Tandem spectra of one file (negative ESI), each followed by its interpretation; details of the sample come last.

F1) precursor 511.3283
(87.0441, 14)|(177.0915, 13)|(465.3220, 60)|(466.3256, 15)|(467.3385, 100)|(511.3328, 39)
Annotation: Best ion formula, uncertain: C29H43N4O4-. Collision energy 28.
Peak assignments: m/z 177.0915 C11H13O2-; m/z 465.3220 C28H41N4O2- (CH2O2 lost); m/z 467.3385 C28H43N4O2- (CO2 lost); m/z 511.3328 C29H43N4O4- precursor

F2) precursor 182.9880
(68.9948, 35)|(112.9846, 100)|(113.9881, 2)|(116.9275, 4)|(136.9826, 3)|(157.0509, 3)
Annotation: Likely inorganic or metal-containing ion. Collision energy 28.

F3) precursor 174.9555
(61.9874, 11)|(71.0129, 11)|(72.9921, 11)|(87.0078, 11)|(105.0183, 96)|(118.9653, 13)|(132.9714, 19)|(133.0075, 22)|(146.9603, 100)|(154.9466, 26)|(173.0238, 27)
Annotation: Likely inorganic or metal-containing ion. This scan alone may not settle the call. Collision energy 28.
